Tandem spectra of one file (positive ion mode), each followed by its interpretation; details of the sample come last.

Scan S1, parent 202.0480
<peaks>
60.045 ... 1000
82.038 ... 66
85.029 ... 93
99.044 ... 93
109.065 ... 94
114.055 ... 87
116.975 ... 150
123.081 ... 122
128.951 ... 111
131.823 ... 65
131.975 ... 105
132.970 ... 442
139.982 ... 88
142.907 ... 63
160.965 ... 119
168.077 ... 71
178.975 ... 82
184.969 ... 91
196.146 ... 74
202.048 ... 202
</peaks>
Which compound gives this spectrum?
Small ions: 114.055 C5H8NO2+, 109.065 C7H9O+, 99.044 C5H7O2+, 85.029 C4H5O2+, 60.045 C2H6NO+. It comes off at 98 s.

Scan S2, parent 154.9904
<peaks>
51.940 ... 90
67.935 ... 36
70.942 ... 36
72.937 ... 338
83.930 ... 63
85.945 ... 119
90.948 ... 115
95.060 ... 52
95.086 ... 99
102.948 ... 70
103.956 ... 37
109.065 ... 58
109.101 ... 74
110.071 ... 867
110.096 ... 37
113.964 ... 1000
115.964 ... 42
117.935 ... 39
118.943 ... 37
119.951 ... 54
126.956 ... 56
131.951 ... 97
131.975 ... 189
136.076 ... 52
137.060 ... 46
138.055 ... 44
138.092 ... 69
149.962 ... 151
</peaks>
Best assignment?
Likely inorganic or metal-containing ion. It comes off at 99 s.

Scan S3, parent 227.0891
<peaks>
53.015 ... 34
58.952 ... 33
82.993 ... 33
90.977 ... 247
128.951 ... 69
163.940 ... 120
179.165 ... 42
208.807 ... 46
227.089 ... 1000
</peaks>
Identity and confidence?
Likely inorganic or metal-containing ion. A better scan would help confirm this. It comes off at 100 s.

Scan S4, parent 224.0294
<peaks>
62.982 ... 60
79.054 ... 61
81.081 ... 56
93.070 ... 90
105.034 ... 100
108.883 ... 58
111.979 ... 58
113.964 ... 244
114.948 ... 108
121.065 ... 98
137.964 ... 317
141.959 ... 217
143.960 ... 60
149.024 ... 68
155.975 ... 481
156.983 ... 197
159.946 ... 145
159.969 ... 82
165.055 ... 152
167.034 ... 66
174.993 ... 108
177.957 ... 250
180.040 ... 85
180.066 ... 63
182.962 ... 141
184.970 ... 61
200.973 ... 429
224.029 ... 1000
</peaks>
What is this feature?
Likely inorganic or metal-containing ion. It comes off at 101 s.

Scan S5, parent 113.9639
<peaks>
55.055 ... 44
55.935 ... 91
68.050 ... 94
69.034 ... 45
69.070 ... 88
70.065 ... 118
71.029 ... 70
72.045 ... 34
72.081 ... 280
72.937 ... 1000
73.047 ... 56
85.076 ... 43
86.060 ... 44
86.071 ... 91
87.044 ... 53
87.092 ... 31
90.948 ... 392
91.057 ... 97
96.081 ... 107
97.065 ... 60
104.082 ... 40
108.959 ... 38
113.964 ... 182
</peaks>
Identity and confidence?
Probably not a sample metabolite as such: iron adduct ion, FeC2H4NO+. It comes off at 101 s.

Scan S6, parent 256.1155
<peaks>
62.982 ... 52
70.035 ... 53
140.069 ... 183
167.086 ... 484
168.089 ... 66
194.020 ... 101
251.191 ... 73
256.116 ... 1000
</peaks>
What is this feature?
Best ion formula, uncertain: C16H18NS+. A better scan would help confirm this. It comes off at 103 s.

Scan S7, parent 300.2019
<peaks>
89.060 ... 1000 [C4H9O2+ (*CCOCCO)]
118.065 ... 64
133.086 ... 701 [C6H13O3+ (*CCOCCOCCO)]
164.921 ... 106
177.112 ... 97
241.015 ... 62
283.175 ... 420 [C12H27O7+ (NH3 lost)]
</peaks>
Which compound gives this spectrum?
[M+NH4]+ of C12H26O7, probably Hexaethylene glycol, OCCOCCOCCOCCOCCOCCO. Class: Organooxygen compounds. It comes off at 103 s.
Structure candidates for C12H26O7 [M+NH4]+, most likely first: 0.71 Hexaethylene glycol, OCCOCCOCCOCCOCCOCCO | 0.29 other

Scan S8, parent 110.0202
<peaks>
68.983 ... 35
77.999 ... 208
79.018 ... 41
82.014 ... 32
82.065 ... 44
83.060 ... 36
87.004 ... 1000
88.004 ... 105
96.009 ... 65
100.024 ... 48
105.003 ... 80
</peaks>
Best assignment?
Probably not a sample metabolite as such: magnesium adduct ion, MgC2H4N3O+. It comes off at 106 s.

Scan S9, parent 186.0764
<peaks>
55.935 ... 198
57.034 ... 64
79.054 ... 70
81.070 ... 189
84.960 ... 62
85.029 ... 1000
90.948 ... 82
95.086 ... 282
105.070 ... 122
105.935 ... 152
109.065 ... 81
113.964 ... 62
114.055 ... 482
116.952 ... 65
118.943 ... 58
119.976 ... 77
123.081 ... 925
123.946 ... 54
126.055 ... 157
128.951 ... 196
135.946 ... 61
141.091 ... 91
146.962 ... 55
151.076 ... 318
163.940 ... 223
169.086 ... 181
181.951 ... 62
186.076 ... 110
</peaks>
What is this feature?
Composition C8H12NO4+; not identified further. Another ion of the same compound would help confirm this. It comes off at 106 s.

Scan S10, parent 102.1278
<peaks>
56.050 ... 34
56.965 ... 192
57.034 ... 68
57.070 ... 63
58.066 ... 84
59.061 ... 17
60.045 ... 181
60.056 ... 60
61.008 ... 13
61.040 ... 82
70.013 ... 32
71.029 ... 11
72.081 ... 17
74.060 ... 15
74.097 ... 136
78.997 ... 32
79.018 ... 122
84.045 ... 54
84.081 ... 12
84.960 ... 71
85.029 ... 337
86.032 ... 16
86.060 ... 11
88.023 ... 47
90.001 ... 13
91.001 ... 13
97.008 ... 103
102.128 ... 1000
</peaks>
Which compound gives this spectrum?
Ion C6H16N+, likely [M+H]+ of C6H15N; structure open. It comes off at 107 s.

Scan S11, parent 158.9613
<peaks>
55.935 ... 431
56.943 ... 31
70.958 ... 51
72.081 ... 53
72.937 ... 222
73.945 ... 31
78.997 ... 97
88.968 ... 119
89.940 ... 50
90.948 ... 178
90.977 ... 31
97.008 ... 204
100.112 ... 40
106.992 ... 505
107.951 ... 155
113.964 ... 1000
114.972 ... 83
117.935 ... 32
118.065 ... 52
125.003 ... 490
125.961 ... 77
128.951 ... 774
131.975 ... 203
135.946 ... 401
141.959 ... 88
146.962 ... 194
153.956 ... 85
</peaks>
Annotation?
Likely inorganic or metal-containing ion. It comes off at 110 s.

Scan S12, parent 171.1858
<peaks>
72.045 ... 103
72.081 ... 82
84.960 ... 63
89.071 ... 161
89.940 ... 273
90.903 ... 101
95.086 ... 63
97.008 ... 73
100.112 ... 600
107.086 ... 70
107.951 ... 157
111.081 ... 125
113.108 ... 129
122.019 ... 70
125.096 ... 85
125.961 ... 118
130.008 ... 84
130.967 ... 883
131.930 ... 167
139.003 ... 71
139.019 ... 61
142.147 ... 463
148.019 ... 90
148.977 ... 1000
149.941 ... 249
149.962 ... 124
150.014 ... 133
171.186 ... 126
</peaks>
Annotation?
Composition C10H23N2+; not identified further. A better scan would help confirm this. Some main peaks are unassigned, so the spectrum may be mixed. It comes off at 111 s.

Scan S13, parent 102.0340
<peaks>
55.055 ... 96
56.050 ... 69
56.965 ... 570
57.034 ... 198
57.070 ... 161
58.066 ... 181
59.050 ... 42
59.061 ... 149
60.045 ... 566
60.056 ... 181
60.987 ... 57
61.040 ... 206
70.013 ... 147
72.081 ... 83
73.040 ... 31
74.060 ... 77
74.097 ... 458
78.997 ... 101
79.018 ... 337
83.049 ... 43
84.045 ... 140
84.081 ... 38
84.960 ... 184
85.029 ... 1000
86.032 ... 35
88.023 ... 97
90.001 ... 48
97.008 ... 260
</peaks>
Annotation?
Unknown. It comes off at 112 s.

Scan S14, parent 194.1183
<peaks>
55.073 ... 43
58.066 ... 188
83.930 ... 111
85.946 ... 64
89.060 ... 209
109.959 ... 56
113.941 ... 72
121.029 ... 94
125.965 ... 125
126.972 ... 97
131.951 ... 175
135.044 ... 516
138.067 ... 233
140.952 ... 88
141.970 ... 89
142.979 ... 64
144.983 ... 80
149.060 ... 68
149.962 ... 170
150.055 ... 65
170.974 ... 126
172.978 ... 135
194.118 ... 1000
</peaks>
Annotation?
Best ion formula, uncertain: C11H16NO2+. A better scan would help confirm this. It comes off at 114 s.

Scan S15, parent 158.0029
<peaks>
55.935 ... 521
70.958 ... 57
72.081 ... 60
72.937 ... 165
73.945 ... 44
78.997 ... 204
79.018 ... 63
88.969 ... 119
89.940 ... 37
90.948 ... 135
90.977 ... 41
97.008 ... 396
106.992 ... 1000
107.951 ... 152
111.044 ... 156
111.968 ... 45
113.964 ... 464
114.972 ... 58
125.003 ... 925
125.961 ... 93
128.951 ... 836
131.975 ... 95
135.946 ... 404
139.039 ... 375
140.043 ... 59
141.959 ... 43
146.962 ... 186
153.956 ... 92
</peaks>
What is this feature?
Probably not a sample metabolite as such: iron adduct ion, FeC5H10O2+. A better scan would help confirm this. It comes off at 114 s.

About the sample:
Species: Homo sapiens
Mass spectrometer: Q Exactive
Study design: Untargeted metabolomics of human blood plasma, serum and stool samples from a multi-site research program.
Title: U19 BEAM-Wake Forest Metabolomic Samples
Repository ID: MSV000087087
